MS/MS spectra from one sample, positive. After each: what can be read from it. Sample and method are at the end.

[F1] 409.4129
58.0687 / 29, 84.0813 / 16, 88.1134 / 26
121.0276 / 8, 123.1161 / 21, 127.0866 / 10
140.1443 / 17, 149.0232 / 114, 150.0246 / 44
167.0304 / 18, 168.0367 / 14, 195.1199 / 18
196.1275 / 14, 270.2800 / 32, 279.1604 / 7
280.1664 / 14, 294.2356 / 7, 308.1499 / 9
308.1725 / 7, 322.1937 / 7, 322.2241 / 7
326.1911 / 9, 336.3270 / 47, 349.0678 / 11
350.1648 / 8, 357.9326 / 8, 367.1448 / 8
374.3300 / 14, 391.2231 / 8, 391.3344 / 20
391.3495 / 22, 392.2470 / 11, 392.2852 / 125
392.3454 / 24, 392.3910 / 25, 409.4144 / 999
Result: Fragments with one fitting formula: 140.1443 C9H18N+, 123.1161 C9H15+, 84.0813 C5H10N+. Formula: undetermined. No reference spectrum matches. Retention time: 2.8 min.

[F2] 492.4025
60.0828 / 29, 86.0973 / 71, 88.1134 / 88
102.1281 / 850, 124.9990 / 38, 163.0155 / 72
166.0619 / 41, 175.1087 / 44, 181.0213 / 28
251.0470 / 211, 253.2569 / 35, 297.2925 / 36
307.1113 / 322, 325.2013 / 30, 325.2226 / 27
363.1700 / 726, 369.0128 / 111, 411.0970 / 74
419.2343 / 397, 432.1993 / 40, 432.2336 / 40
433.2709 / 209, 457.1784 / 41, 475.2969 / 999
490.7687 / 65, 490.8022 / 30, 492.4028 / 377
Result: Fragments with one fitting formula: 102.1281 C6H16N+, 86.0973 C5H12N+. Formula: undetermined. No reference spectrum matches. Retention time: 2.8 min.

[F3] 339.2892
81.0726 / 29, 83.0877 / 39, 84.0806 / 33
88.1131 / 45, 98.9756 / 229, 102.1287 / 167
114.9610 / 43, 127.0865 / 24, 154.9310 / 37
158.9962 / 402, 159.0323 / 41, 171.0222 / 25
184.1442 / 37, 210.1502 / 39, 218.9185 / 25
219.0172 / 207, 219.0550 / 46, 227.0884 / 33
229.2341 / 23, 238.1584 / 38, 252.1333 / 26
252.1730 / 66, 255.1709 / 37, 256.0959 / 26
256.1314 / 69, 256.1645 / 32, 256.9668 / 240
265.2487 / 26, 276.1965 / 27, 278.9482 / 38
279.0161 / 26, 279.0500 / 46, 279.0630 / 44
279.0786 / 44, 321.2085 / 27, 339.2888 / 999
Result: Ion formula probably C21H39O3+. This ion alone may not settle the call. Retention time: 2.8 min.

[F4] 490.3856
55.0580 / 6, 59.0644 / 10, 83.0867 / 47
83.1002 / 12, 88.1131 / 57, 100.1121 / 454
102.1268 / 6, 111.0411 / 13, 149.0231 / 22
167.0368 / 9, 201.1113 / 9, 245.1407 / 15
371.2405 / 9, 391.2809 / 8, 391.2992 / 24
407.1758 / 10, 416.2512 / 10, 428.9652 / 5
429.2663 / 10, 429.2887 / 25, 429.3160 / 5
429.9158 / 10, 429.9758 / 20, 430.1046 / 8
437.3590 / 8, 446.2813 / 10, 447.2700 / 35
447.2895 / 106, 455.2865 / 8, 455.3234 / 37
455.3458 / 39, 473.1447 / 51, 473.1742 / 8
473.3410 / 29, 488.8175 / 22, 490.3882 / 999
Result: Ion formula probably C30H52NO4+. This scan alone may not settle the call. (p = 0.71). Retention time: 2.9 min.
Assigned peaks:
  490.3882: C30H52NO4+ precursor
  391.2992: C28H39O+ loss of C2H13NO3
  149.0231: C8H5O3+
  100.1121: C6H14N+

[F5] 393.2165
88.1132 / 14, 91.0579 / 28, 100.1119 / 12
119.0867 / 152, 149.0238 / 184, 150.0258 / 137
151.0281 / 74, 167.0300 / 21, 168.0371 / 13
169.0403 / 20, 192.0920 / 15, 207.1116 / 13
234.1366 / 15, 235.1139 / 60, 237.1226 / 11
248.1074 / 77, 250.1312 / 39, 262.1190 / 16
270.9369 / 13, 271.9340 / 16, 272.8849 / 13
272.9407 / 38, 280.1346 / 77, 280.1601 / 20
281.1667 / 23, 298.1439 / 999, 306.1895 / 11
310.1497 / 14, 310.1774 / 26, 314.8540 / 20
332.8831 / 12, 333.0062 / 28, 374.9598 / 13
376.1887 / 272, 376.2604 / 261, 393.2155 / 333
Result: Ranked ion formulas (unconfirmed): C16H33N4O5S+ (score 0.22, explains 67%). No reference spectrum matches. Retention time: 2.9 min.

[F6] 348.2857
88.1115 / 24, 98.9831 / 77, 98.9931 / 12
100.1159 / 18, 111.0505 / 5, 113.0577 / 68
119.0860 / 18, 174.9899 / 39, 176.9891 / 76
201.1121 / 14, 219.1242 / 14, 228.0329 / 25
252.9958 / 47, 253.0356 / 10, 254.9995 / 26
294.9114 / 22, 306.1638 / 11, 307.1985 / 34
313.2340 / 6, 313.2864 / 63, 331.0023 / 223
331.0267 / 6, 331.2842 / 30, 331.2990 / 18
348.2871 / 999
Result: Ion formula probably C20H39NNaO2+. This ion alone may not settle the call. Retention time: 3.0 min.

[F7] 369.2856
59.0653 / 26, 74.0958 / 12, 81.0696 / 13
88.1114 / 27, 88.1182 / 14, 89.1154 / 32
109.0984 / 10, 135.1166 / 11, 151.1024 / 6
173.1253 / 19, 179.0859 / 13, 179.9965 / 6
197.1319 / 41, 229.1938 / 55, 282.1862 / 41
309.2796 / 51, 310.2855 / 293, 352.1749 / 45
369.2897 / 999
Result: Fragments with one fitting formula: 88.1114 C5H14N+. Ranked ion formulas (unconfirmed): C19H37N4O3+ (score 0.16, explains 52%). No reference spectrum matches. Retention time: 3.0 min.

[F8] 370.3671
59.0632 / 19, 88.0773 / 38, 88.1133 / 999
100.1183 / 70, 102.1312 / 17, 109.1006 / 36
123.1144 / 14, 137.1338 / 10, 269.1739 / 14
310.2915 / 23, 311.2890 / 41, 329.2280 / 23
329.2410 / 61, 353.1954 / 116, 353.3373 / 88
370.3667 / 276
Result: Composition C23H48NO2+; not identified further. This scan alone may not settle the call. Retention time: 3.0 min.

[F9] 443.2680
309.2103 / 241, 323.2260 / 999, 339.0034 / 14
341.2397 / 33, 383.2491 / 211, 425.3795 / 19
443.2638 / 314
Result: Precursor loses C2H4O2 to 383.2491. Ranked ion formulas (unconfirmed): C29H35N2O2+ (score 0.32, explains 82%). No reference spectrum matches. Retention time: 3.0 min.

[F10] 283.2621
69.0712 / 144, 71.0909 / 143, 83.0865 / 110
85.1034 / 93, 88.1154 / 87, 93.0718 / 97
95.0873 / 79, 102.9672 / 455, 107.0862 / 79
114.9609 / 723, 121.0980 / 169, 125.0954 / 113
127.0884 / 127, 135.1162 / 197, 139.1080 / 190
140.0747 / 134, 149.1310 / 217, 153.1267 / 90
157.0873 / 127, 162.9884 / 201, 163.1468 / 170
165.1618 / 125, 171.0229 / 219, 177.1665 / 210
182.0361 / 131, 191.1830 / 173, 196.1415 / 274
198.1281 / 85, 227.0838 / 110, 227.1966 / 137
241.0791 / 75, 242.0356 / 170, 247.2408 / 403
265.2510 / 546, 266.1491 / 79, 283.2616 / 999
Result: Ion formula probably C18H35O2+. Retention time: 3.0 min.

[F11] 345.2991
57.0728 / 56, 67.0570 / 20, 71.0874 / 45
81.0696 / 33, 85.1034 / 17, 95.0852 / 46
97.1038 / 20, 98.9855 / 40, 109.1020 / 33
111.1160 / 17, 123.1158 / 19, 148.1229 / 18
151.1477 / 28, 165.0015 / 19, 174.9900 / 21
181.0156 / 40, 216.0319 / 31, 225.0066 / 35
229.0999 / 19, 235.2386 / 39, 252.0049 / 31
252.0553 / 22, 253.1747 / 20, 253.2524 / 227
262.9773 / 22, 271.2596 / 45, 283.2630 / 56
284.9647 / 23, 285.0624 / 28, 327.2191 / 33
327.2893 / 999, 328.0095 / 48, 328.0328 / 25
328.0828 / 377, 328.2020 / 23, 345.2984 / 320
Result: A weak lead: MG 17:0, C20H40O4, [M+H]+. This scan alone may not settle the call. (p = 0.58). Retention time: 3.1 min.
Assigned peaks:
  345.2984: C20H41O4+ precursor
  327.2893: C20H39O3+ loss of H2O
  283.2630: C18H35O2+ loss of C2H6O2
  253.2524: C17H33O+ loss of C3H8O3
  95.0852: C7H11+

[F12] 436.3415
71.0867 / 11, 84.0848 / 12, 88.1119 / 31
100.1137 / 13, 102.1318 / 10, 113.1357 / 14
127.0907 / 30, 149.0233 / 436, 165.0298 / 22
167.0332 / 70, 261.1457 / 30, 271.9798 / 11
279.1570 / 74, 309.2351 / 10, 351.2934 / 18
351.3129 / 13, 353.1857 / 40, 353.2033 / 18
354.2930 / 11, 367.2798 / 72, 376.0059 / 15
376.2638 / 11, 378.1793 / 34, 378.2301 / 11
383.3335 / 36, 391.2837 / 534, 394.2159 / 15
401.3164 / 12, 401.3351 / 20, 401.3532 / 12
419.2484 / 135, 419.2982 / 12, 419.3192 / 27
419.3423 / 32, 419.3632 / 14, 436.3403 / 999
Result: Ion formula probably C26H46NO4+. This scan alone may not settle the call. (p = 0.70). Retention time: 3.1 min.
Ranked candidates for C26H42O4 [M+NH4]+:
  Dinonyl phthalate, CCCCCCCCCOC(=O)c1ccccc1C(=O)OCCCCCCCCC, p=10%
  bis(2-ethylheptyl) benzene-1,2-dicarboxylate, CCCCCC(CC)COC(=O)c1ccccc1C(=O)OCC(CC)CCCCC, p=4%
  Octyl decyl phthalate, CCCCCCCCCCOC(=O)c1ccccc1C(=O)OCCCCCCCC, p=4%
  2-octadecoxycarbonylbenzoic acid, CCCCCCCCCCCCCCCCCCOC(=O)c1ccccc1C(=O)O, p=3%
  something else, p=79%
Assigned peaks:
  436.3403: C26H46NO4+ precursor
  391.2837: C24H39O4+ loss of C2H7N
  167.0332: C8H7O4+
  149.0233: C8H5O3+
  88.1119: C5H14N+

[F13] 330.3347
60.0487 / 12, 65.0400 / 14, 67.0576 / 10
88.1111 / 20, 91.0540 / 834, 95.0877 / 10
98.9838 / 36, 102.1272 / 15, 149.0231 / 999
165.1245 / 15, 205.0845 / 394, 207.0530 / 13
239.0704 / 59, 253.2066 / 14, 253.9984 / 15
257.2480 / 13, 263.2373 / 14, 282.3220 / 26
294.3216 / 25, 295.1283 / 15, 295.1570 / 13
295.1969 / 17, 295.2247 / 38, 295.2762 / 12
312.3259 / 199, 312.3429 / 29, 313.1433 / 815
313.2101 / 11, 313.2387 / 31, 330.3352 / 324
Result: Ion formula probably C20H44NO2+. Some main peaks are unassigned, so the spectrum may be mixed. Retention time: 3.1 min.

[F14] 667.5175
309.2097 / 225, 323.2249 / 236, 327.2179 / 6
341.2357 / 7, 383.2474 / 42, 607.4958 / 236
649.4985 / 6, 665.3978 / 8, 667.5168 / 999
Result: Precursor loses C2H4O2 to 607.4958. Ranked ion formulas (unconfirmed): C36H77O6P2+ (score 0.32, explains 91%). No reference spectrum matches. Retention time: 3.1 min.

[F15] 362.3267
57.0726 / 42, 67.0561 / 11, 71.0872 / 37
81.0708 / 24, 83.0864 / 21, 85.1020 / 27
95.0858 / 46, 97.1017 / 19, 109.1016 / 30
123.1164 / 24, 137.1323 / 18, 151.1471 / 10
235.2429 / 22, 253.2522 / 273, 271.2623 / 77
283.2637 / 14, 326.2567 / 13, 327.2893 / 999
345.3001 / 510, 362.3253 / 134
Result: Likely the lipid MG 17:0 (C20H40O4, [M+NH4]+). (p = 0.83). Retention time: 3.1 min.
Assigned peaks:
  362.3253: C20H44NO4+ precursor
  345.3001: C20H41O4+ loss of NH3
  327.2893: C20H39O3+ loss of H2O + NH3
  271.2623: C17H35O2+ loss of C3H9NO2
  253.2522: C17H33O+ loss of C3H11NO3
  95.0858: C7H11+

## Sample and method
Organism or sample type: Mus musculus
Genotype: db/db
Health: diabetic
Enos background: +/+
Material: retina
Title: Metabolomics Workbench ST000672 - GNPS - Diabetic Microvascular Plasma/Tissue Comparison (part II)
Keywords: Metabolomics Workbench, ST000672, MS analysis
